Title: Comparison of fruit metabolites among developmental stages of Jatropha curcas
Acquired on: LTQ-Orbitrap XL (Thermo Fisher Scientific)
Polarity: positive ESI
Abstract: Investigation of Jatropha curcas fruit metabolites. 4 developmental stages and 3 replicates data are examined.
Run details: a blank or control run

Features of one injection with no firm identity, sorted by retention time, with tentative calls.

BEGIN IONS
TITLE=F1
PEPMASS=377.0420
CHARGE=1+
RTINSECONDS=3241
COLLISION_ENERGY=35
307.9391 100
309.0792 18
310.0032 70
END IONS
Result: Likely inorganic or metal-containing ion. A better scan would help confirm this. Confidence 0.78.

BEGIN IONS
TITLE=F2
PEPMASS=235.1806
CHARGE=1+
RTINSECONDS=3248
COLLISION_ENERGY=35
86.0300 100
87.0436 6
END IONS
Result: Ion formula probably C14H23N2O+. Some main peaks are unassigned, so the spectrum may be mixed.

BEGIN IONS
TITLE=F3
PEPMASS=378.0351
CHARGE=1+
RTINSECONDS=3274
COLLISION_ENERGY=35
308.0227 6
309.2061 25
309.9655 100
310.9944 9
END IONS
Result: Likely inorganic or metal-containing ion. A better scan would help confirm this. Confidence 0.78.

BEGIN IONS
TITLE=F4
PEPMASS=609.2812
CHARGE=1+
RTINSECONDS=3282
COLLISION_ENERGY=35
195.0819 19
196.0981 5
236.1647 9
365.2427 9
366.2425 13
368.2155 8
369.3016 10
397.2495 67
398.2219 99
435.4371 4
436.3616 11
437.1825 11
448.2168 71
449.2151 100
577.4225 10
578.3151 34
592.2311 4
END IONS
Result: Tentatively Reserpine, COC(=O)C1C2CC3c4[nH]c5cc(OC)ccc5c4CCN3CC2CC(OC(=O)c2cc(OC)c(OC)c(OC)c2)C1OC (C33H40N2O9, [M+H]+). A better scan would help confirm this. Confidence 0.58.
Ranked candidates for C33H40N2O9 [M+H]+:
  Reserpine, COC(=O)C1C2CC3c4[nH]c5cc(OC)ccc5c4CCN3CC2CC(OC(=O)c2cc(OC)c(OC)c(OC)c2)C1OC (0.58)
  Methoserpidine, COC(=O)C1C2CC3c4[nH]c5ccc(OC)cc5c4CCN3CC2CC(OC(=O)c2cc(OC)c(OC)c(OC)c2)C1OC (0.16)
  something else (0.26)

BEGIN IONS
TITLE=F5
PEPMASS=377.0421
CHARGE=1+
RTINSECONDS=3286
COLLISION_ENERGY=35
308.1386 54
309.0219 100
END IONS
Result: Likely inorganic or metal-containing ion. A better scan would help confirm this. Confidence 0.78.

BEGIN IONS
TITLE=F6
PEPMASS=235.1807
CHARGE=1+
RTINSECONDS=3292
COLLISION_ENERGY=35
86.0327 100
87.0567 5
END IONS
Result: Ion formula probably C14H23N2O+. Some main peaks are unassigned, so the spectrum may be mixed.

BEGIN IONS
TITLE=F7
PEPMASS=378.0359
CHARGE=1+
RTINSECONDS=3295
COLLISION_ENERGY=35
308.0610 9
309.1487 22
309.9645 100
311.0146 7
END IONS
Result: Likely inorganic or metal-containing ion. A better scan would help confirm this. Confidence 0.78.

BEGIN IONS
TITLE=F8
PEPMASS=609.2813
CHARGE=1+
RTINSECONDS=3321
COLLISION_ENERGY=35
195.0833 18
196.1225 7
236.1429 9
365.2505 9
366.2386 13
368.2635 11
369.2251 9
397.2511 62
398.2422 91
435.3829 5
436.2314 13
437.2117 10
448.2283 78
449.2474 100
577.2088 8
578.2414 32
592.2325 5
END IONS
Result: Precursor loses CH5N to 578.2414. Tentatively Reserpine, COC(=O)C1C2CC3c4[nH]c5cc(OC)ccc5c4CCN3CC2CC(OC(=O)c2cc(OC)c(OC)c(OC)c2)C1OC (C33H40N2O9, [M+H]+). A better scan would help confirm this. Confidence 0.52.
Ranked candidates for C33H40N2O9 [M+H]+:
  Reserpine, COC(=O)C1C2CC3c4[nH]c5cc(OC)ccc5c4CCN3CC2CC(OC(=O)c2cc(OC)c(OC)c(OC)c2)C1OC (0.52)
  Methoserpidine, COC(=O)C1C2CC3c4[nH]c5ccc(OC)cc5c4CCN3CC2CC(OC(=O)c2cc(OC)c(OC)c(OC)c2)C1OC (0.12)
  something else (0.36)

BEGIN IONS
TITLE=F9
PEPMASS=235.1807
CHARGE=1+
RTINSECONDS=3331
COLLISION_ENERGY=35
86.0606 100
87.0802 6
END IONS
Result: Ion formula probably C14H23N2O+. Confidence 0.57.

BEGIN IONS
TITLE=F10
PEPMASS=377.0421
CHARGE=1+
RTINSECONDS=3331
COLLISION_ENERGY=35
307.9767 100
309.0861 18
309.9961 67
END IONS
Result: Likely inorganic or metal-containing ion. A better scan would help confirm this. Confidence 0.78.

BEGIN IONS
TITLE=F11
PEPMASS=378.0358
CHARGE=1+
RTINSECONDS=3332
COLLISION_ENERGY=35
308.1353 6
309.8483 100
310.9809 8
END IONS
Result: Likely inorganic or metal-containing ion. A better scan would help confirm this. Confidence 0.78.

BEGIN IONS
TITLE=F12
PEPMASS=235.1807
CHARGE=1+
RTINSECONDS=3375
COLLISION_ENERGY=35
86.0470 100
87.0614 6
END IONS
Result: Ion formula probably C14H23N2O+. Confidence 0.67.

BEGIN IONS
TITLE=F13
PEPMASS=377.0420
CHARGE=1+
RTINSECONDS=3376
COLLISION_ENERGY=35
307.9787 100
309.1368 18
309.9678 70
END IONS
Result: Likely inorganic or metal-containing ion. A better scan would help confirm this. Confidence 0.78.

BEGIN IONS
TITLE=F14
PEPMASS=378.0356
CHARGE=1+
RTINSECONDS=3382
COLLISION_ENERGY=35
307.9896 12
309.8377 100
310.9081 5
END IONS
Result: Likely inorganic or metal-containing ion. A better scan would help confirm this. Confidence 0.78.

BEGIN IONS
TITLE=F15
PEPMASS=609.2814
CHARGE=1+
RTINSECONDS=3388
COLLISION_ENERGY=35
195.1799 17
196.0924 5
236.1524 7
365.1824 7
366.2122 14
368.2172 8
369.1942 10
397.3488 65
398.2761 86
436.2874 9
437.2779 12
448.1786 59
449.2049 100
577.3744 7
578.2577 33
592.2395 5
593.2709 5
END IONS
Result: Tentatively Reserpine, COC(=O)C1C2CC3c4[nH]c5cc(OC)ccc5c4CCN3CC2CC(OC(=O)c2cc(OC)c(OC)c(OC)c2)C1OC (C33H40N2O9, [M+H]+). A better scan would help confirm this. Confidence 0.52.
Ranked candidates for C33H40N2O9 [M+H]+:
  Reserpine, COC(=O)C1C2CC3c4[nH]c5cc(OC)ccc5c4CCN3CC2CC(OC(=O)c2cc(OC)c(OC)c(OC)c2)C1OC (0.52)
  Methoserpidine, COC(=O)C1C2CC3c4[nH]c5ccc(OC)cc5c4CCN3CC2CC(OC(=O)c2cc(OC)c(OC)c(OC)c2)C1OC (0.06)
  something else (0.42)

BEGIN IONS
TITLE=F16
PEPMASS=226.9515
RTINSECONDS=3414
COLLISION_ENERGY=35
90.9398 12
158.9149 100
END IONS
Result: Likely inorganic or metal-containing ion. Confidence 0.65.

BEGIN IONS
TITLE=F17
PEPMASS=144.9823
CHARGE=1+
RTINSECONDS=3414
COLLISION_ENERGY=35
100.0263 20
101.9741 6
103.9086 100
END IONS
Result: Likely inorganic or metal-containing ion. Confidence 0.65.

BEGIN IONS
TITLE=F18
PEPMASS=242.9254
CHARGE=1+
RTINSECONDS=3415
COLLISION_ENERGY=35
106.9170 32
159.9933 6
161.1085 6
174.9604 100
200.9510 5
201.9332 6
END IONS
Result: Likely inorganic or metal-containing ion. Confidence 0.65.

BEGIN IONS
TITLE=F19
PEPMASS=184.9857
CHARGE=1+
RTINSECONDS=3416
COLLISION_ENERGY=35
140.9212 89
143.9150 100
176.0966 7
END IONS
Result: Likely inorganic or metal-containing ion. Confidence 0.65.

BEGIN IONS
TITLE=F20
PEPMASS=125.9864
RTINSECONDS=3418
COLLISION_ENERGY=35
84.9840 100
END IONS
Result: Likely inorganic or metal-containing ion. Confidence 0.65.
